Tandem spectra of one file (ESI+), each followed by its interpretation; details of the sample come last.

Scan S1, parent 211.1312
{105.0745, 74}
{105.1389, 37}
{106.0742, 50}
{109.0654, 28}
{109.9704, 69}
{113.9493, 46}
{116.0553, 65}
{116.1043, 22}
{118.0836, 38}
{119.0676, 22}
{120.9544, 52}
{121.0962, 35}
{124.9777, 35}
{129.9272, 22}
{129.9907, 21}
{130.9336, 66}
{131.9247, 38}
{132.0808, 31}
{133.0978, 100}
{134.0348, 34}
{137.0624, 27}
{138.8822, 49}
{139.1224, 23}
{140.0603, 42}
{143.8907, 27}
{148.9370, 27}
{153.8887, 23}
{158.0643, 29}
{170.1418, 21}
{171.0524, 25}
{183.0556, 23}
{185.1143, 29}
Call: Fragments with one fitting formula: 139.1224 C8H15N2+, 132.0808 C9H10N+. Formula: undetermined. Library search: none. tR 2283 s.

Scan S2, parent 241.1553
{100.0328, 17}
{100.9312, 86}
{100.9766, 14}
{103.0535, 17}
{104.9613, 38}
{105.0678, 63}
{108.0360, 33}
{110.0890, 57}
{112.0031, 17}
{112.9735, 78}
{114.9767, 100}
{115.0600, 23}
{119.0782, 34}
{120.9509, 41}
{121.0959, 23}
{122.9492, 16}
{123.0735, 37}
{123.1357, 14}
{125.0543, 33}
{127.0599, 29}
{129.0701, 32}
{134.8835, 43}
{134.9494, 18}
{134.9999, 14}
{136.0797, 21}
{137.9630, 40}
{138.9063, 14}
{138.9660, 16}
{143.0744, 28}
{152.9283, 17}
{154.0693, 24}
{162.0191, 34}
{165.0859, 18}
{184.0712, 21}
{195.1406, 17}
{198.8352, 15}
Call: Tentative composition C12H21N2O3+. A better scan would help confirm this. Much of the strong signal is not assigned to this ion. tR 2290 s.

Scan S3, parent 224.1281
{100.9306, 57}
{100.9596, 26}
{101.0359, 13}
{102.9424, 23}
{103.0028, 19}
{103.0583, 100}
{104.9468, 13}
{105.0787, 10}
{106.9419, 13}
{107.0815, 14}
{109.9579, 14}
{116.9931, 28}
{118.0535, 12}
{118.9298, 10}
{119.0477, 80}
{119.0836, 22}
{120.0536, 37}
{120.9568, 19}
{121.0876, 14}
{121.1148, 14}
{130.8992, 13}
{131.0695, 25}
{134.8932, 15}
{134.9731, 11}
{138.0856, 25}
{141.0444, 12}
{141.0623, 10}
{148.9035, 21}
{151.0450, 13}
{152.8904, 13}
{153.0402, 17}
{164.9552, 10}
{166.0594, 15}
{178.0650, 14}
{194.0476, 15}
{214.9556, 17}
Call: Tentative composition C12H18NO3+. Much of the strong signal is not assigned to this ion. tR 2292 s.

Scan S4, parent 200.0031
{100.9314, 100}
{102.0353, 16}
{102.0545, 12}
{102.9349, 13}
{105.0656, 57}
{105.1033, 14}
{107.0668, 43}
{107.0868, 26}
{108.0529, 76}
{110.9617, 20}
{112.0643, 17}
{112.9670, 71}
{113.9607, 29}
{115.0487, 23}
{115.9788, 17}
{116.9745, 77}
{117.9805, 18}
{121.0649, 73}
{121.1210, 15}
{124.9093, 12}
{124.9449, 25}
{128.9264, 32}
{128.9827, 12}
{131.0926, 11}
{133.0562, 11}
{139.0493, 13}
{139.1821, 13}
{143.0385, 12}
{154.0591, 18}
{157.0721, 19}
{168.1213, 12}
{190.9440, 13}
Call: Formula: undetermined. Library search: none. tR 2297 s.

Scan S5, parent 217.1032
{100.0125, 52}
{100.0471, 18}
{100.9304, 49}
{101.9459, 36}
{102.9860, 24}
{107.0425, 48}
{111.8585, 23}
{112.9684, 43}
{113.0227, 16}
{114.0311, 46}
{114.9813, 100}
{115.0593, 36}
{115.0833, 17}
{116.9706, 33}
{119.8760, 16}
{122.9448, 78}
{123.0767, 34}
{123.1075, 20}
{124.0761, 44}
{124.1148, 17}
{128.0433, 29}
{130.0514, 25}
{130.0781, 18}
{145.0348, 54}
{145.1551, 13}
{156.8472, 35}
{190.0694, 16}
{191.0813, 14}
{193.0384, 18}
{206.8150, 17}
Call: Formula: undetermined. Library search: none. tR 2302 s.

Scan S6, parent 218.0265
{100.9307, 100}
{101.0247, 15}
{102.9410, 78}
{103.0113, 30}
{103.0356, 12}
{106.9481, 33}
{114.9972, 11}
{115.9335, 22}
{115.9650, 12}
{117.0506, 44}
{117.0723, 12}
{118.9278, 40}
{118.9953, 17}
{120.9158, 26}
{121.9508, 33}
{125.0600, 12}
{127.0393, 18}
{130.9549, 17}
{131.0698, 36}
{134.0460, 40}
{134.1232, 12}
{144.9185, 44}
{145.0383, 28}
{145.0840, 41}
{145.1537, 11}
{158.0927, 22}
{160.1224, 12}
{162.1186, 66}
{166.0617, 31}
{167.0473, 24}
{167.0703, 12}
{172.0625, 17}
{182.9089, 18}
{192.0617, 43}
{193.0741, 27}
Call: Formula: undetermined. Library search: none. tR 2308 s.

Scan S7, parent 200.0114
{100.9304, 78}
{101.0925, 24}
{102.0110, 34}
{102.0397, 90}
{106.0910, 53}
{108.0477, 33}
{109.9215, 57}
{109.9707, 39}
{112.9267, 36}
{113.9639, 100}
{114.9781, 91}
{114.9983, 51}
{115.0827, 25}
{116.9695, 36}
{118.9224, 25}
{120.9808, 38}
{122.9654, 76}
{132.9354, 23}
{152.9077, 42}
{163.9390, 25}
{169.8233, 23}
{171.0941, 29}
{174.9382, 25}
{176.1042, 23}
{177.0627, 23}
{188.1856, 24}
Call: Likely inorganic or metal-containing ion. Estimated probability 0.65. tR 2318 s.

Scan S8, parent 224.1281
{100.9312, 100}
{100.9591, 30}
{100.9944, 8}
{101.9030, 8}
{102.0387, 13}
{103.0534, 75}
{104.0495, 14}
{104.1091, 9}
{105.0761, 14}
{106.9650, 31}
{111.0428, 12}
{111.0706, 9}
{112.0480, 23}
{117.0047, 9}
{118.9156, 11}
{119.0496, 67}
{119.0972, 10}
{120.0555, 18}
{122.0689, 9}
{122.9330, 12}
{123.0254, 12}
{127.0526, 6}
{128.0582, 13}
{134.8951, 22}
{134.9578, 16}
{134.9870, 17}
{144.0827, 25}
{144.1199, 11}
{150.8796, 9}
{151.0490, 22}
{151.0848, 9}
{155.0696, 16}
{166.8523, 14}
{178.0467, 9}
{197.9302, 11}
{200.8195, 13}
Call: Tentative composition C12H18NO3+. Much of the strong signal is not assigned to this ion. tR 2320 s.

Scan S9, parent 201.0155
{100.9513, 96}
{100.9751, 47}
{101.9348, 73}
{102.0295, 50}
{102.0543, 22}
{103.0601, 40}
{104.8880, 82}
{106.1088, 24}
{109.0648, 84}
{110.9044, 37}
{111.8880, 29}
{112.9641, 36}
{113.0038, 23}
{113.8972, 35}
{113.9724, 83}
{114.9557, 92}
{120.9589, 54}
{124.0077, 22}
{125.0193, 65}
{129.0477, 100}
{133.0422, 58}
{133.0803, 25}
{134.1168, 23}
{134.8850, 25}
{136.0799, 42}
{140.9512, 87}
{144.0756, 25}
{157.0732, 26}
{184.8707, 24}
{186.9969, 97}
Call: Formula: undetermined. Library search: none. tR 2321 s.

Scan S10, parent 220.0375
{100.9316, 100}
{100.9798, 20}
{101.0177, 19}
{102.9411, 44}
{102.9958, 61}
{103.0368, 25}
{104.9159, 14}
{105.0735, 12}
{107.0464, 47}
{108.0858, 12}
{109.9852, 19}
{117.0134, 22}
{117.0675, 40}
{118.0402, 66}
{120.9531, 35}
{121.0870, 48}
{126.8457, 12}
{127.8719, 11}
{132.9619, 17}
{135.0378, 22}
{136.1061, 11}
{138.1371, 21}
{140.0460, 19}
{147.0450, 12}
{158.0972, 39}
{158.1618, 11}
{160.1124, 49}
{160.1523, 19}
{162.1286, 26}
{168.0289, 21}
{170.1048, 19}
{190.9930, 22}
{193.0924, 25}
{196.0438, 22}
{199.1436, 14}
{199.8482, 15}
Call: Formula: undetermined. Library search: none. tR 2327 s.

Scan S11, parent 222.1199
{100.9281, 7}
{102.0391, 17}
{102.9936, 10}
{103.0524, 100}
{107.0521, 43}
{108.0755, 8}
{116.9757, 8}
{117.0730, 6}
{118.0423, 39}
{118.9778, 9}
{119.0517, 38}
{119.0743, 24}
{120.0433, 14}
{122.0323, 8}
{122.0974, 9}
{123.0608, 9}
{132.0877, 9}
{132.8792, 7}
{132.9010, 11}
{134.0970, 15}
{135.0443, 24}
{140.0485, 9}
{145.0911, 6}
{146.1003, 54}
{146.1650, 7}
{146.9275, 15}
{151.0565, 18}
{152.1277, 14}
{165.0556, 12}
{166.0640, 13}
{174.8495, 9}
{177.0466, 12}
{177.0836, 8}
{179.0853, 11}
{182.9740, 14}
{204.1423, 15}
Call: Formula: undetermined. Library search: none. tR 2329 s.

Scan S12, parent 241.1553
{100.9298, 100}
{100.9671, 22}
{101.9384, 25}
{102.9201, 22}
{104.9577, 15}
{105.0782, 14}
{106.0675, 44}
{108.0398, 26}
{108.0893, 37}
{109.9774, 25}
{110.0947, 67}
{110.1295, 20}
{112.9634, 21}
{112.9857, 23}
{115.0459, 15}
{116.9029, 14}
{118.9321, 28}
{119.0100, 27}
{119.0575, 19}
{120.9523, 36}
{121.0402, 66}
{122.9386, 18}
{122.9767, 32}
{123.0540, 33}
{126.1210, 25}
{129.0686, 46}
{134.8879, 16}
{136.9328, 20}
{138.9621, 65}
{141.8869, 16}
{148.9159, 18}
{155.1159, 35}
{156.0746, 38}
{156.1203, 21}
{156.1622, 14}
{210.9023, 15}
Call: Tentative composition C12H21N2O3+. A better scan would help confirm this. Much of the strong signal is not assigned to this ion. tR 2333 s.

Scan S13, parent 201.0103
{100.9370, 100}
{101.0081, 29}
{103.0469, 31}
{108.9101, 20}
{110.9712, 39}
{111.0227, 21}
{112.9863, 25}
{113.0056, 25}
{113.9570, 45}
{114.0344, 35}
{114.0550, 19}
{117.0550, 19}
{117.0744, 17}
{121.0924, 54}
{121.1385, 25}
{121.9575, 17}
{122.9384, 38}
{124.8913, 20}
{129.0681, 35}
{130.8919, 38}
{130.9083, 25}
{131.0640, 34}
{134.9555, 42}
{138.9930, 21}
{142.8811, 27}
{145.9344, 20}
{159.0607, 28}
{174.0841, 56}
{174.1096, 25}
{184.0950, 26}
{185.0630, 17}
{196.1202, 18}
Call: Formula: undetermined. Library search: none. tR 2337 s.

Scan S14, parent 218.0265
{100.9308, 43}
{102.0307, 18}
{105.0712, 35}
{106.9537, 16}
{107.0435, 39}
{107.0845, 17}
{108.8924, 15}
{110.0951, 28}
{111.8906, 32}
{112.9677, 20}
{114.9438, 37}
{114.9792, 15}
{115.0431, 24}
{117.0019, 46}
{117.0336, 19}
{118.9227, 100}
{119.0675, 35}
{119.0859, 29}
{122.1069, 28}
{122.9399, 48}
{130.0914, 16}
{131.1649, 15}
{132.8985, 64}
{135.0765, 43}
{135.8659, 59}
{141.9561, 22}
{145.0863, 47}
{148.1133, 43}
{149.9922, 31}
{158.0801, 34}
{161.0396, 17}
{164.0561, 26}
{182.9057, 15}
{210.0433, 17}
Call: Formula: undetermined. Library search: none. tR 2339 s.

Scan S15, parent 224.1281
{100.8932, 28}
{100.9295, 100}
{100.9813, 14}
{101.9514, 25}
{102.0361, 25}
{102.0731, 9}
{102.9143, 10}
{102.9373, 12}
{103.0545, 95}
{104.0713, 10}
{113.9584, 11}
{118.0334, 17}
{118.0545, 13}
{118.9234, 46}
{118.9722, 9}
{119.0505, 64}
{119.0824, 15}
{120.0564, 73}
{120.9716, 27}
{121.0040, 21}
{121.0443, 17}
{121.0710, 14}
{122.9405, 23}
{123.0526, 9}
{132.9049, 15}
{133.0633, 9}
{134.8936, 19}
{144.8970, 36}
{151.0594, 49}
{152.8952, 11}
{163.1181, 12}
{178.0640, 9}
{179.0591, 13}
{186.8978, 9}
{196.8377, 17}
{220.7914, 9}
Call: Tentative composition C12H18NO3+. Much of the strong signal is not assigned to this ion. tR 2350 s.

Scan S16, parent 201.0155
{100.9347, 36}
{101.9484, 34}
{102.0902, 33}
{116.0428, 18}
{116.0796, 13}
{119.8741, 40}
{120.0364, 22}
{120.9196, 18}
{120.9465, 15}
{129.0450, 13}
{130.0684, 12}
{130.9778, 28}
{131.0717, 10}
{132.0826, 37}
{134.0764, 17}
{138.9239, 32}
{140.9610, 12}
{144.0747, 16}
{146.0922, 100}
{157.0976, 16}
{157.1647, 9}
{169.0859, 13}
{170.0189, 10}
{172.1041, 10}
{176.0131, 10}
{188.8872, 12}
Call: Formula: undetermined. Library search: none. tR 2354 s.

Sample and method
Listed for the study as a whole: rat, mouse
MS platform: 6530 QTOF/MS
Preparation in this study: Plasma samples from orally dosed animals analysed by LC-MS/MS on an Agilent 6530 QTOF.
This injection: material: plasma
Dataset: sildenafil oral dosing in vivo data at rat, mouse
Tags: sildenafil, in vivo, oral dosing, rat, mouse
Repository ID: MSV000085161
